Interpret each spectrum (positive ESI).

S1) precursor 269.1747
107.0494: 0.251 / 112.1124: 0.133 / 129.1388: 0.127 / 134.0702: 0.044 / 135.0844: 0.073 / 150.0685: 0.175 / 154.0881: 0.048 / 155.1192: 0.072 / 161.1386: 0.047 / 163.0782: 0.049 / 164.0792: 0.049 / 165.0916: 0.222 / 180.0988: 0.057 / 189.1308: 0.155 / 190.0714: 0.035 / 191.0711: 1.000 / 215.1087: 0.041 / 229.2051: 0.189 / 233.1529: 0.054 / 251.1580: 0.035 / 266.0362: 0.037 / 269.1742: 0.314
Best ion formula, uncertain: C15H25O4+. This scan alone may not settle the call. Much of the strong signal is not assigned to this ion. Elutes at 2.4 min.

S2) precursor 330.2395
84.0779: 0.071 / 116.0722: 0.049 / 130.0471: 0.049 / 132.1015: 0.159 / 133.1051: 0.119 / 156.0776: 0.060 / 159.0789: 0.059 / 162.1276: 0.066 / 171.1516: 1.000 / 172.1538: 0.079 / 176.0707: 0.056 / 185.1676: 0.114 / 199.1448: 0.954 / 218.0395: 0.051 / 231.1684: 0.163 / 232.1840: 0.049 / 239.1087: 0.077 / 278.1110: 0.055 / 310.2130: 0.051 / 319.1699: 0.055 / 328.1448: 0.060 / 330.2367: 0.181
The ion is C16H32N3O4+. This scan alone may not settle the call. Elutes at 2.4 min.

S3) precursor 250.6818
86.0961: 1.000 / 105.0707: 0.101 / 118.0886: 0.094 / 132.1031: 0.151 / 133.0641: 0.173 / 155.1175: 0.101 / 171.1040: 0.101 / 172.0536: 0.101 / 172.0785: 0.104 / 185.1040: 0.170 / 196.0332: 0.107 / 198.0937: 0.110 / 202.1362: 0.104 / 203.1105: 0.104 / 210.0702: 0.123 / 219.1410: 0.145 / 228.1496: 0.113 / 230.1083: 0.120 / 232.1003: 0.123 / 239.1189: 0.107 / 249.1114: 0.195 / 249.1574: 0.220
Not annotated. Elutes at 2.4 min.

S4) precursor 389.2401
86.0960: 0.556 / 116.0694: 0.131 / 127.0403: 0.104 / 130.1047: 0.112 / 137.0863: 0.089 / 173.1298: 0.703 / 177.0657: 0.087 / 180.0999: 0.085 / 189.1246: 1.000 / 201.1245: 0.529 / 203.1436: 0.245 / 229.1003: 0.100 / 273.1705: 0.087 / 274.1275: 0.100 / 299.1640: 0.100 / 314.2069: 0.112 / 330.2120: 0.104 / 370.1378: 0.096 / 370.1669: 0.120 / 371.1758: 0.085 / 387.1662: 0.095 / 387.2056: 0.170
Best ion formula, uncertain: C17H33N4O6+. This scan alone may not settle the call. Elutes at 2.5 min.
Possible structures for C17H32N4O6 [M+H]+ (probability): 10% CCC(C)C(NC(=O)C(N)CO)C(=O)NC(C(=O)NC(C)C(=O)O)C(C)C; 90% none of these
Assigned peaks: m/z 314.2069 C15H28N3O4+; m/z 203.1436 C14H19O+; m/z 201.1245 C9H17N2O3+; m/z 189.1246 C8H17N2O3+; m/z 177.0657 C9H9N2O2+; m/z 173.1298 C8H17N2O2+; m/z 127.0403 C6H7O3+; m/z 86.0960 C5H12N+

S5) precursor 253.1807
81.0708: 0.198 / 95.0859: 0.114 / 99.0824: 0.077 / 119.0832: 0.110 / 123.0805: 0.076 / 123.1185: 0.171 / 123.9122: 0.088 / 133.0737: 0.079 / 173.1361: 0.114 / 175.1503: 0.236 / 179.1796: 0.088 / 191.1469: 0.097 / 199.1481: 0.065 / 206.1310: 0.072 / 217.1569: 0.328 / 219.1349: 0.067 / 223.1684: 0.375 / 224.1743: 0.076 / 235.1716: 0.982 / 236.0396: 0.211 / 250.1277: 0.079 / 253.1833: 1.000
Losses from the precursor: H2O to 235.1716. Fragments with one fitting formula: 123.1185 C9H15+, 95.0859 C7H11+, 81.0708 C6H9+. Elutes at 2.5 min.

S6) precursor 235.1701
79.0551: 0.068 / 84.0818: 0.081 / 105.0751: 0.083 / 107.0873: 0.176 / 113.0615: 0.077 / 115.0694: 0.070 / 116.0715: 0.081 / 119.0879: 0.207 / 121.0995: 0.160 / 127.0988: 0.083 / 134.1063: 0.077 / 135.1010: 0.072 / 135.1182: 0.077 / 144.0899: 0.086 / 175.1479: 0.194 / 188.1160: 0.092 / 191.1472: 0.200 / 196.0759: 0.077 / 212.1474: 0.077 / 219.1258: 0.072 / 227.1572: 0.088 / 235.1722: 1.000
Losses from the precursor: C2H4O2 to 175.1479. Fragments with one fitting formula: 135.1182 C10H15+, 84.0818 C5H10N+, 79.0551 C6H7+. Elutes at 2.5 min.

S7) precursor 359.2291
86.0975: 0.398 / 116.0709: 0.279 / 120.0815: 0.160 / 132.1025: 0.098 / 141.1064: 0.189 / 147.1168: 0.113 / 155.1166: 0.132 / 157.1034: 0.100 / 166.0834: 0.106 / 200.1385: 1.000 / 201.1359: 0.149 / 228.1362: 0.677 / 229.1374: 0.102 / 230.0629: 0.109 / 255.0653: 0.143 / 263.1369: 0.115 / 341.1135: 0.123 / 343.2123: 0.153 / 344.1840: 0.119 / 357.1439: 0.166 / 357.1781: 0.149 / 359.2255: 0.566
Fragments with one fitting formula: 120.0815 C8H10N+, 116.0709 C5H10NO2+, 86.0975 C5H12N+. Elutes at 2.5 min.

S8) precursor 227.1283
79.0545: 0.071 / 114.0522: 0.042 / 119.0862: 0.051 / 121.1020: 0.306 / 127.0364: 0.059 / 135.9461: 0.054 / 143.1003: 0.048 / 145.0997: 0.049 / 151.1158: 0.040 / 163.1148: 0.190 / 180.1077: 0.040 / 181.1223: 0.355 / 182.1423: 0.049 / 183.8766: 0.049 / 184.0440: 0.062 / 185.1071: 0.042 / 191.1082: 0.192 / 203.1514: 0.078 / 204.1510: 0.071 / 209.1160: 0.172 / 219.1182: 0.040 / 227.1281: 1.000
Likely formula C12H18O4 ([M+H]+, ion C12H19O4+). Elutes at 2.5 min.
Assigned peaks: m/z 227.1281 C12H19O4+ precursor; m/z 209.1160 C12H17O3+; m/z 191.1082 C12H15O2+; m/z 181.1223 C11H17O2+; m/z 121.1020 C9H13+; m/z 119.0862 C9H11+; m/z 79.0545 C6H7+

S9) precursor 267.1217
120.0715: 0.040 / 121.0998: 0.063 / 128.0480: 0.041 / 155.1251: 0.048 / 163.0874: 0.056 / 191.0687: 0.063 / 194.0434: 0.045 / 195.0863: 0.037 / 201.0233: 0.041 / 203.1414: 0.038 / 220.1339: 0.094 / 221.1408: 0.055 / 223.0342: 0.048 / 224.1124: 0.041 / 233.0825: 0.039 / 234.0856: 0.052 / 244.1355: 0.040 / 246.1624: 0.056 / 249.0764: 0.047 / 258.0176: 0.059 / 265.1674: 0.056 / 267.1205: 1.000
The ion is C12H20NaO5+. This ion alone may not settle the call. Elutes at 2.5 min.

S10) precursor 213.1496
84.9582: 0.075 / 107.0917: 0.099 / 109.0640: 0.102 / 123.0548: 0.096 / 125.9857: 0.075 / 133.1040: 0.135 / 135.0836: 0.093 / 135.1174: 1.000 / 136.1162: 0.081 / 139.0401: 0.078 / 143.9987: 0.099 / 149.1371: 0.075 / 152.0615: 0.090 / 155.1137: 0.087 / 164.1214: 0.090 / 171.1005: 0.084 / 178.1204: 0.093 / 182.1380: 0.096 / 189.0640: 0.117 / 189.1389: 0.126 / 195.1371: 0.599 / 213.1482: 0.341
Likely formula C12H20O3 ([M+H]+, ion C12H21O3+). Elutes at 2.6 min.
Possible structures for C12H20O3 [M+H]+ (probability): 25% Dihydrojasmonic Acid, CCCCCC1C(=O)CCC1CC(=O)O; 5% C=C(C)C1CC(OC(C)=O)C(C)(C)C1O; 5% COC(=O)C12CCC(C)(C(O)C1)C2(C)C; 65% none of these
Assigned peaks: m/z 213.1482 C12H21O3+ precursor; m/z 195.1371 C12H19O2+; m/z 171.1005 C9H15O3+; m/z 135.1174 C10H15+; m/z 109.0640 C7H9O+

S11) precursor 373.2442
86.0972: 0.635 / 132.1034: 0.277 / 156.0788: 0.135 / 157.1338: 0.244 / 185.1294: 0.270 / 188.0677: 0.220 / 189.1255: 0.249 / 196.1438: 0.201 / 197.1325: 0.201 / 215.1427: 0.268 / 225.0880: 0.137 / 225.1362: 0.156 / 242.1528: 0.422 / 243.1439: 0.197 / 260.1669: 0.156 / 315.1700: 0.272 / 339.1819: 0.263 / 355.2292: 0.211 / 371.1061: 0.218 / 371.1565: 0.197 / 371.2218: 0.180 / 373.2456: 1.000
Best ion formula, uncertain: C17H33N4O5+. This scan alone may not settle the call. Elutes at 2.6 min.
Possible structures for C17H32N4O5 [M+H]+ (probability): 4% Ile-Gln-Ile, CCC(C)C(N)C(=O)NC(CCC(N)=O)C(=O)NC(C(=O)O)C(C)CC; 3% Leu-Gln-Leu, CC(C)CC(N)C(=O)NC(CCC(N)=O)C(=O)NC(CC(C)C)C(=O)O; 3% Leu-Gln-Ile, CCC(C)C(NC(=O)C(CCC(N)=O)NC(=O)C(N)CC(C)C)C(=O)O; 90% none of these
Assigned peaks: m/z 373.2456 C17H33N4O5+ precursor; m/z 260.1669 C16H22NO2+; m/z 243.1439 C10H19N4O3+; m/z 225.1362 C10H17N4O2+; m/z 215.1427 C15H19O+; m/z 197.1325 C15H17+; m/z 196.1438 C10H18N3O+; m/z 189.1255 C8H17N2O3+; m/z 188.0677 C6H10N3O4+; m/z 185.1294 C9H17N2O2+; m/z 157.1338 C8H17N2O+; m/z 132.1034 C6H14NO2+; m/z 86.0972 C5H12N+

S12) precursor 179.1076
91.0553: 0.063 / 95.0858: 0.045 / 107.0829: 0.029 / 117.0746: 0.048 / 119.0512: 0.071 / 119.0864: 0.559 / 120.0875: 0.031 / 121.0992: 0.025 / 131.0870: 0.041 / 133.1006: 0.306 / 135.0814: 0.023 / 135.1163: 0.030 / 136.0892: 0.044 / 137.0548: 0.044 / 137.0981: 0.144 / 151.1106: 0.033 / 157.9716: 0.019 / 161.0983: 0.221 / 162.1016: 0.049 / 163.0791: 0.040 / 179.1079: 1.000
Likely formula C11H14O2 ([M+H]+, ion C11H15O2+). Elutes at 2.6 min.
Assigned peaks: m/z 179.1079 C11H15O2+ precursor; m/z 151.1106 C10H15O+; m/z 135.1163 C10H15+; m/z 135.0814 C9H11O+; m/z 133.1006 C10H13+; m/z 131.0870 C10H11+; m/z 119.0864 C9H11+; m/z 95.0858 C7H11+; m/z 91.0553 C7H7+

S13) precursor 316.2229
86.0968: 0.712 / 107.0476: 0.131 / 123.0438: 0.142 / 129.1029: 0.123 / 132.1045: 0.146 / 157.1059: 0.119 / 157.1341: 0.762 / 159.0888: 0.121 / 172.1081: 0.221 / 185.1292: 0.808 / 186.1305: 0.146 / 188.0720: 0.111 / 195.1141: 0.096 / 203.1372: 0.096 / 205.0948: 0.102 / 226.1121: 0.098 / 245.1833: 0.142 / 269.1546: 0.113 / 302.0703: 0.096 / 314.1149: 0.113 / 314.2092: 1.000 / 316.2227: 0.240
Likely formula C15H29N3O4 ([M+H]+, ion C15H30N3O4+). Elutes at 2.6 min.
Possible structures for C15H29N3O4 [M+H]+ (probability): 6% Ala-Leu-Leu, CC(C)CC(NC(=O)C(CC(C)C)NC(=O)C(C)N)C(=O)O; 4% Ala-Ile-Ile, CCC(C)C(NC(=O)C(NC(=O)C(C)N)C(C)CC)C(=O)O; 3% Ala-Leu-Ile, CCC(C)C(NC(=O)C(CC(C)C)NC(=O)C(C)N)C(=O)O; 3% Ala-Ile-Leu, CCC(C)C(NC(=O)C(C)N)C(=O)NC(CC(C)C)C(=O)O; 84% none of these
Assigned peaks: m/z 316.2227 C15H30N3O4+ precursor; m/z 185.1292 C9H17N2O2+; m/z 172.1081 C7H14N3O2+; m/z 157.1341 C8H17N2O+; m/z 129.1029 C6H13N2O+; m/z 123.0438 C7H7O2+; m/z 86.0968 C5H12N+

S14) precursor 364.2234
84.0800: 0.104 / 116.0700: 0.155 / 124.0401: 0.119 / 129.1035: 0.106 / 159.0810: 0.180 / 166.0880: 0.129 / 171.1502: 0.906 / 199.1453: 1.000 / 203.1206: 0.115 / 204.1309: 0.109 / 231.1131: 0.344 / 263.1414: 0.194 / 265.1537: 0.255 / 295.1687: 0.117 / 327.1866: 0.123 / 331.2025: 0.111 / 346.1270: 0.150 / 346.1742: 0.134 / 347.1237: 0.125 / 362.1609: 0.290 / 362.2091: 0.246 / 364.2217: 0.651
Best ion formula, uncertain: C19H30N3O4+. Elutes at 2.6 min.
Possible structures for C19H29N3O4 [M+H]+ (probability): 20% Val-Val-Phe, CC(C)C(N)C(=O)NC(C(=O)NC(Cc1ccccc1)C(=O)O)C(C)C; 4% CC(=O)NC(CCCCN(C)C)C(=O)NC(Cc1ccccc1)C(=O)O (in silico); 76% none of these
Assigned peaks: m/z 364.2217 C19H30N3O4+ precursor; m/z 265.1537 C14H21N2O3+; m/z 263.1414 C14H19N2O3+; m/z 231.1131 C13H15N2O2+; m/z 199.1453 C10H19N2O2+; m/z 171.1502 C9H19N2O+; m/z 166.0880 C9H12NO2+; m/z 159.0810 C11H11O+; m/z 129.1035 C6H13N2O+; m/z 124.0401 C6H6NO2+; m/z 116.0700 C5H10NO2+; m/z 84.0800 C5H10N+

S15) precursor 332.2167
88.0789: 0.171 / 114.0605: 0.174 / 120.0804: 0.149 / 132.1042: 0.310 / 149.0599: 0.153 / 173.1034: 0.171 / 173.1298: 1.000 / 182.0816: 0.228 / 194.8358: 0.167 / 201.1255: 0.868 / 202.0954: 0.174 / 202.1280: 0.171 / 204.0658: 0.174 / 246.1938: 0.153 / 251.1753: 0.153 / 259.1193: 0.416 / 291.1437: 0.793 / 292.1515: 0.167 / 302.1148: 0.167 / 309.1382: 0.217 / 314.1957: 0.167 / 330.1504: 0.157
Best ion formula, uncertain: C15H30N3O5+. This scan alone may not settle the call. Elutes at 2.7 min.

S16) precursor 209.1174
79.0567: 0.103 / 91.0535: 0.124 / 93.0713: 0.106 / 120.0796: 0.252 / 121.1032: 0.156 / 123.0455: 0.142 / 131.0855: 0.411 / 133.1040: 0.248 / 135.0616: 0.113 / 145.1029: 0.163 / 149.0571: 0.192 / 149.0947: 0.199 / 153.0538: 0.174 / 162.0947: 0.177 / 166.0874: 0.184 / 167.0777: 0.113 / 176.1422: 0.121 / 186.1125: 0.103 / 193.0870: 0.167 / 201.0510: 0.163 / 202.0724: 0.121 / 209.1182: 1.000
Losses from the precursor: C4H8 to 153.0538. Fragments with one fitting formula: 123.0455 C7H7O2+, 93.0713 C7H9+. Elutes at 2.7 min.

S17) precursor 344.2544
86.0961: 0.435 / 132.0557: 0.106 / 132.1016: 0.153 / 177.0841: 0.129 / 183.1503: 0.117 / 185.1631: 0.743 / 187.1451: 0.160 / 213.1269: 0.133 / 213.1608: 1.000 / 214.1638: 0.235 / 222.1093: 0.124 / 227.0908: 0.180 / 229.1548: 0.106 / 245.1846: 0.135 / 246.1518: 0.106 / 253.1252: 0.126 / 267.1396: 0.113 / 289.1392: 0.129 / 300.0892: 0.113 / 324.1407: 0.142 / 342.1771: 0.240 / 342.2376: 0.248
Best ion formula, uncertain: C17H34N3O4+. Elutes at 2.7 min.

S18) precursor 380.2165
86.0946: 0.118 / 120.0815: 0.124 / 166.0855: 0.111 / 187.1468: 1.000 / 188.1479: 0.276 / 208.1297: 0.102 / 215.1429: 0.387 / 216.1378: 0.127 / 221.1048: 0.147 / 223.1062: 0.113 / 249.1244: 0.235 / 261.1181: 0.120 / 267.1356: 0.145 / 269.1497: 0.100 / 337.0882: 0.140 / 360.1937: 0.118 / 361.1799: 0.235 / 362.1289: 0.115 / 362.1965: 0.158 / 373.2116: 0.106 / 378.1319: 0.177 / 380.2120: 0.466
The ion is C19H30N3O5+. This scan alone may not settle the call. Elutes at 2.7 min.

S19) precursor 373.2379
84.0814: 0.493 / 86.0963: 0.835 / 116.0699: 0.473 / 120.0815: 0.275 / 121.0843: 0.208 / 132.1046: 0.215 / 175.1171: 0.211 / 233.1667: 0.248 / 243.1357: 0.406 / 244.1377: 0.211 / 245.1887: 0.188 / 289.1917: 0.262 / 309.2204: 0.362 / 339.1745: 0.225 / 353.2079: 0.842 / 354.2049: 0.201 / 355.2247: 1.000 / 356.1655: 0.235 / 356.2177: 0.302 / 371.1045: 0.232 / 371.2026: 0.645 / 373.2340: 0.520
Losses from the precursor: CH2O2 + H2O to 309.2204. Fragments with one fitting formula: 120.0815 C8H10N+, 116.0699 C5H10NO2+, 86.0963 C5H12N+, 84.0814 C5H10N+. Elutes at 2.7 min.

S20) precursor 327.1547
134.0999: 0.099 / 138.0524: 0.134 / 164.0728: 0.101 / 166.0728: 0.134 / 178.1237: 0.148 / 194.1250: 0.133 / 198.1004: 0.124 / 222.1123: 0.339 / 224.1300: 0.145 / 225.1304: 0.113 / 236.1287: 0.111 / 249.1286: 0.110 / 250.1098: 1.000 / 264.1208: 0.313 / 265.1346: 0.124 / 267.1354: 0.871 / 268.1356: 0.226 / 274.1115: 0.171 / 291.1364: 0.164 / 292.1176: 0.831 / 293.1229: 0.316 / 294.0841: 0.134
Losses from the precursor: H2O + NH3 to 292.1176, C2H4O2 to 267.1354. Formula candidates: C15H23N2O6+, score 0.19. Elutes at 2.7 min.

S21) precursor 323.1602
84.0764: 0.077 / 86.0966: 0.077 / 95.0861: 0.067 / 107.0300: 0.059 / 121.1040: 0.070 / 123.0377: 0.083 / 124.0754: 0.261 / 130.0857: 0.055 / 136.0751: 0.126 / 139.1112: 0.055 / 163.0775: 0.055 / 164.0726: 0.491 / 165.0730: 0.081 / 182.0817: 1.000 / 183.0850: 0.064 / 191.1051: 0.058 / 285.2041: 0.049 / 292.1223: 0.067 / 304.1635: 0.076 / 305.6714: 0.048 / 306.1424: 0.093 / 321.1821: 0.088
Best ion formula, uncertain: C16H23N2O5+. This scan alone may not settle the call. Elutes at 2.7 min.
Assigned peaks: m/z 182.0817 C9H12NO3+; m/z 139.1112 C9H15O+; m/z 136.0751 C8H10NO+; m/z 130.0857 C6H12NO2+; m/z 124.0754 C7H10NO+; m/z 95.0861 C7H11+; m/z 86.0966 C5H12N+

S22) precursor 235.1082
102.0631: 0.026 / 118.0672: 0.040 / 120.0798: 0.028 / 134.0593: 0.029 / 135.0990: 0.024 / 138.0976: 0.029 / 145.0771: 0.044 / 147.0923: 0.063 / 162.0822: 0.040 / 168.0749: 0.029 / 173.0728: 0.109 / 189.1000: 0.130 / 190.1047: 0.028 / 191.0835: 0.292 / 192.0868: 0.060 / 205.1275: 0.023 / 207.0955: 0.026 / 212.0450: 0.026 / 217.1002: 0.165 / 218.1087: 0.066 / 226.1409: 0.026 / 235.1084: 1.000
Likely formula C12H14N2O3 ([M+H]+, ion C12H15N2O3+). Elutes at 2.7 min.
Assigned peaks: m/z 235.1084 C12H15N2O3+ precursor; m/z 191.0835 C10H11N2O2+; m/z 173.0728 C10H9N2O+; m/z 147.0923 C9H11N2+; m/z 145.0771 C9H9N2+; m/z 134.0593 C8H8NO+; m/z 120.0798 C8H10N+

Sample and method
Organism or sample type: Mus musculus
Instrument: maXis
Preparation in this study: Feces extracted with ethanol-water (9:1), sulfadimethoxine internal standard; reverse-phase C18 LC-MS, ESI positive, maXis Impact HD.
Run details: health: FVB, CD8ko; treatment: normal chow diet; genotype: Cd8a knockout; strain: FVB; time: 2-4 months; extract: ethanol-water (9:1); material: feces; method: reverse phase C18, ESI positive, maXis Impact HD; antibiotics: none
Dataset: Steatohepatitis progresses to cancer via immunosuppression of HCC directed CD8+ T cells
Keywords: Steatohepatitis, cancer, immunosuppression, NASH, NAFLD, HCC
